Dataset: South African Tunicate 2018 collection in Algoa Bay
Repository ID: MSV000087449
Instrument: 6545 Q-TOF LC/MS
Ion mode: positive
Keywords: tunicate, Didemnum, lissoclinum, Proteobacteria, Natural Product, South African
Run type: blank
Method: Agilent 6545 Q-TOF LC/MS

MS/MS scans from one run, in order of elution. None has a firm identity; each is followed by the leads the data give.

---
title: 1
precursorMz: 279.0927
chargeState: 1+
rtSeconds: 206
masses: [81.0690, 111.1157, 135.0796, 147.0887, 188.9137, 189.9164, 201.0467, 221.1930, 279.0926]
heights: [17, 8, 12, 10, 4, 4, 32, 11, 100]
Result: Neutral losses: C6H6 to 201.0467. Tentatively Triphenylphosphine oxide, O=P(c1ccccc1)(c1ccccc1)c1ccccc1 (C18H15OP, [M+H]+).

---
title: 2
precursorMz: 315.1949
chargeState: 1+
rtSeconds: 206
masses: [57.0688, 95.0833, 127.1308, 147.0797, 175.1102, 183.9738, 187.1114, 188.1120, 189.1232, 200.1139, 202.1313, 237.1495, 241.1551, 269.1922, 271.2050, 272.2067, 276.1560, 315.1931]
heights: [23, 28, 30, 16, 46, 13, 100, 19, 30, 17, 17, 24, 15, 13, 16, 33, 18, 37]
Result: Neutral losses: CO2 to 271.2050. Tentatively CC(C)c1ccc2c(c1)C(=O)CC1C(C)(C(=O)O)CCCC21C or a related isomer (C20H26O3, [M+H]+).

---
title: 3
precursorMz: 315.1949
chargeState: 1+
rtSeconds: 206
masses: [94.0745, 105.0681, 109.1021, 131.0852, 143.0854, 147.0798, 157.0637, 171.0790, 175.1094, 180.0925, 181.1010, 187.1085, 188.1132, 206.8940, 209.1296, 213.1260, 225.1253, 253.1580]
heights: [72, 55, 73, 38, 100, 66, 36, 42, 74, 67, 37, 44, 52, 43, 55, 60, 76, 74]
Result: Tentatively CC(C)c1ccc2c(c1)C(=O)CC1C(C)(C(=O)O)CCCC21C or a related isomer (C20H26O3, [M+H]+).

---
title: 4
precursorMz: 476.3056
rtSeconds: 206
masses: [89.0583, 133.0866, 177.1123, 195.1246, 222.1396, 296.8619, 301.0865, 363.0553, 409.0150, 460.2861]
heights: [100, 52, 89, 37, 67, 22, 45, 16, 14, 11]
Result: Ion formula probably C20H46NO11+.

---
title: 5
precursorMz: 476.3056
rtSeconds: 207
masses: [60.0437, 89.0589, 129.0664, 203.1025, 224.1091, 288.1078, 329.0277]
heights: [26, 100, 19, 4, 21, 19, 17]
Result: Ion formula probably C20H46NO11+.

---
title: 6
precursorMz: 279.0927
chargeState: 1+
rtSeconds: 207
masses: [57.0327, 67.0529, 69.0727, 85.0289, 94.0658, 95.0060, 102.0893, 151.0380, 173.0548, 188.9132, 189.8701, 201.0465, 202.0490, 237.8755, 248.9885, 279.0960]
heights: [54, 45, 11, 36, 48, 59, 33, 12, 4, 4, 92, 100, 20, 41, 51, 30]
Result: Neutral losses: C6H6 to 201.0465. [M+H]+ of C18H15OP, probably Triphenylphosphine oxide, O=P(c1ccccc1)(c1ccccc1)c1ccccc1. Much of the strong signal is not assigned to this ion.

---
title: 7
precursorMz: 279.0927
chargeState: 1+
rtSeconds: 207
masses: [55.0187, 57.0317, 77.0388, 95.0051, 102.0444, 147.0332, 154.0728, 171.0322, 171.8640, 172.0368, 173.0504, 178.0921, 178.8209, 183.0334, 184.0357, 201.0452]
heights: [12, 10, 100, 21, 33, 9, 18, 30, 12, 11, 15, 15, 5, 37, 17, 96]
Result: Neutral losses: C6H6 to 201.0452. [M+H]+ of C18H15OP: Triphenylphosphine oxide, O=P(c1ccccc1)(c1ccccc1)c1ccccc1.

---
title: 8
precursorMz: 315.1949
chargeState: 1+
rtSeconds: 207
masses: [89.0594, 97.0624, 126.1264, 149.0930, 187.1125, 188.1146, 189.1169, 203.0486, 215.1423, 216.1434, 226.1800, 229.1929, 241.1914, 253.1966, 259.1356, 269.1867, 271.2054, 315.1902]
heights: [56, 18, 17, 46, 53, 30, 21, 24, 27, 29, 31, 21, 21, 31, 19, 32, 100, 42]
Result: Neutral losses: CO2 to 271.2054. C20H27O3+; most likely C20H26O3 as [M+H]+. No structure assigned.

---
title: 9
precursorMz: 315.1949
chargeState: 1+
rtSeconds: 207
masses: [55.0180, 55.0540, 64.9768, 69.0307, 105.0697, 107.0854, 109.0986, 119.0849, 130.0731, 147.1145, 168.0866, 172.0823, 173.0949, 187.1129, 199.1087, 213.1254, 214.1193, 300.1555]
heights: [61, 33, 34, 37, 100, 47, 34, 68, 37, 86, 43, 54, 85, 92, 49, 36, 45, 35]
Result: The ion is C20H27O3+.

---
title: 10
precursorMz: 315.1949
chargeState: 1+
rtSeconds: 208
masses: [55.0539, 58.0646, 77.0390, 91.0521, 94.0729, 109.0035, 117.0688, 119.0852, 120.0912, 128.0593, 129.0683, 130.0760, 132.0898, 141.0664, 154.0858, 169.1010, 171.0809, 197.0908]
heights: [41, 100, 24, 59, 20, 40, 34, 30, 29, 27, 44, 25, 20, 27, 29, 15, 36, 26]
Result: Ion formula probably C20H27O3+. Much of the strong signal is not assigned to this ion.

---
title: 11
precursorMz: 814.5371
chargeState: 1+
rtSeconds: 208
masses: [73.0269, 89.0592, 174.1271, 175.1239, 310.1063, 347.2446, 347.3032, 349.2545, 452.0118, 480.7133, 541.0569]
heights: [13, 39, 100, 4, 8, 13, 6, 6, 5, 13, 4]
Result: Low-mass fragments fit 174.1271 C12H16N+, 89.0592 C4H9O2+. Possible markers: 89.0592 (polyethylene glycol unit). No confident formula. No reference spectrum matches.

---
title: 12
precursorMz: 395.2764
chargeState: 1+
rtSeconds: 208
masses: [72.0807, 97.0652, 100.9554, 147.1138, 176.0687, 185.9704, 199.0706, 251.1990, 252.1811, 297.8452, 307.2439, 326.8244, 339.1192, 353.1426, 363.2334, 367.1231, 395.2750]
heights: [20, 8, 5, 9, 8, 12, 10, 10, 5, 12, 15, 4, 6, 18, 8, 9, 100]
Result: Low-mass fragments fit 97.0652 C6H9O+, 72.0807 C4H10N+. No confident formula. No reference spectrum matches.

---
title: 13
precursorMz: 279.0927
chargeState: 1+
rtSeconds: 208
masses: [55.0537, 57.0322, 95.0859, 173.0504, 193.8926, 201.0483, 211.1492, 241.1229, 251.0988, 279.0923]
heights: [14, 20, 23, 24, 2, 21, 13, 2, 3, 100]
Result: Neutral losses: CO to 251.0988. Ion formula probably C18H16OP+.

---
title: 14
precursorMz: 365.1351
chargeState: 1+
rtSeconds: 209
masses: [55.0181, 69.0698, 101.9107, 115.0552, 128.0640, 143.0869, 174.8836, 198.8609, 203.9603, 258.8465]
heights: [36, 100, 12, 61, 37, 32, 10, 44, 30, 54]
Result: Ion formula probably C20H22NaO5+. A better scan would help confirm this.

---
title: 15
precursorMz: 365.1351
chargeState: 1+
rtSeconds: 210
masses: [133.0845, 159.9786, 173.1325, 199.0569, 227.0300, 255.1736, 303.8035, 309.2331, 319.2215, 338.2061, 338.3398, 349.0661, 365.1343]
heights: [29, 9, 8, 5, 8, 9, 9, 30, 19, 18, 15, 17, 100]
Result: Ion formula probably C20H22NaO5+. A better scan would help confirm this.

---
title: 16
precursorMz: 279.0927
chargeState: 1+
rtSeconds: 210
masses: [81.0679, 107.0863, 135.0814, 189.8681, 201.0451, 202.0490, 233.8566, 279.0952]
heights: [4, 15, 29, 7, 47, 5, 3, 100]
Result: Neutral losses: C6H6 to 201.0451. Candidate ion formulas, none certain: C10H20N2O3PS+ 0.43. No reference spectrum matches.

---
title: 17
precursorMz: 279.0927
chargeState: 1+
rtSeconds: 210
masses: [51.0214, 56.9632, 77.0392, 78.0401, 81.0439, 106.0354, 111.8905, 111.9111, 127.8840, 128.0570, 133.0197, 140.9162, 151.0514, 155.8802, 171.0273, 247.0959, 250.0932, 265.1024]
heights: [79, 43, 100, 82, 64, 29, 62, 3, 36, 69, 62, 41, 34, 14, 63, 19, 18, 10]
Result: Ion formula probably C18H16OP+. A better scan would help confirm this. Much of the strong signal is not assigned to this ion.

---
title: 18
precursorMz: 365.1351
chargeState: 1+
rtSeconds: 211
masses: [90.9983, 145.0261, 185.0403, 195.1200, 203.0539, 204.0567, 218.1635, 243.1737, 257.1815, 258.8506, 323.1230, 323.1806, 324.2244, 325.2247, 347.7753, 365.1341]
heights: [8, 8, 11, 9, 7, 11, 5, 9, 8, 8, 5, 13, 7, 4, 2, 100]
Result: Neutral losses: C2H2O to 323.1230. Ion formula probably C20H22NaO5+. A better scan would help confirm this.

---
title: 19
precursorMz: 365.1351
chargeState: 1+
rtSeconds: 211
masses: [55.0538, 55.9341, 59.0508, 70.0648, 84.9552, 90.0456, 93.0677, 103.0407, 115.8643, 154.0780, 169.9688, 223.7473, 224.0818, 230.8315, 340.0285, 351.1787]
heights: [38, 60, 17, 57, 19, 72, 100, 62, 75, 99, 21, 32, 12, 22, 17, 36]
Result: Low-mass fragments fit 70.0648 C4H8N+, 55.0538 C4H7+. Possible markers: 70.0648 (proline immonium). No confident formula. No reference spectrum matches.

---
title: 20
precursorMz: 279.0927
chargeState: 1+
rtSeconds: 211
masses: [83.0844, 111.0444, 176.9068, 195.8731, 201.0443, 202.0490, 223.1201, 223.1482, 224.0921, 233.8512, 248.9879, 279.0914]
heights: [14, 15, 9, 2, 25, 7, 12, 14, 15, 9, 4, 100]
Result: Ion formula probably C18H16OP+.

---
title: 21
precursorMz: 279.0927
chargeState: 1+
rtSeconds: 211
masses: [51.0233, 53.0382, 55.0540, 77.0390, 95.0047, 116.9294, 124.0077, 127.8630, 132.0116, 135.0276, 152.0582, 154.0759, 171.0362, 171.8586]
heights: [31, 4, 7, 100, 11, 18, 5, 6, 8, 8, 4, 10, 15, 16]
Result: The ion is C18H16OP+.

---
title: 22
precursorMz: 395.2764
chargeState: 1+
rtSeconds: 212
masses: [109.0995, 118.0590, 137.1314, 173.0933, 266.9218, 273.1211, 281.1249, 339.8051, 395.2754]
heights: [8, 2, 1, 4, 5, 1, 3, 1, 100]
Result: Ion formula probably C21H40NaO5+.

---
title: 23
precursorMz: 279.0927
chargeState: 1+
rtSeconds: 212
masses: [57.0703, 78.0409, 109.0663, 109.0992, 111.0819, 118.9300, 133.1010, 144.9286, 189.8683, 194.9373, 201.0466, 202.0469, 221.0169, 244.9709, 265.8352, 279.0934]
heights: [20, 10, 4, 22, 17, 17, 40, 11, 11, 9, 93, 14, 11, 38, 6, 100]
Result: Neutral losses: C6H6 to 201.0466. [M+H]+ of C18H15OP, probably Triphenylphosphine oxide, O=P(c1ccccc1)(c1ccccc1)c1ccccc1.

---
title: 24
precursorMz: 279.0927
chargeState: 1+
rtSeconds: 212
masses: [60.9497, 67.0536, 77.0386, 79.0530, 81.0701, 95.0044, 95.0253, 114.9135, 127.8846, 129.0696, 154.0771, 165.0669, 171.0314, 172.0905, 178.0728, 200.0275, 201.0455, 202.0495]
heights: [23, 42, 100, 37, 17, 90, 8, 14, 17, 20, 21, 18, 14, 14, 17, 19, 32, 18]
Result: Neutral losses: C6H6 to 201.0455. The ion is C18H16OP+.

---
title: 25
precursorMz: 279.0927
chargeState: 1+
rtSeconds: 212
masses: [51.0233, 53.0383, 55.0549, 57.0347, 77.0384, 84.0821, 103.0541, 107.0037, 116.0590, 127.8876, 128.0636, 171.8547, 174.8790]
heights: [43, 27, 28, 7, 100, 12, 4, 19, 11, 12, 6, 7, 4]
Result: Low-mass fragments fit 77.0384 C6H5+, 55.0549 C4H7+, 53.0383 C4H5+, 51.0233 C4H3+. Candidate ion formulas, none certain: C17H12FN2O+ 0.10. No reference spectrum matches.
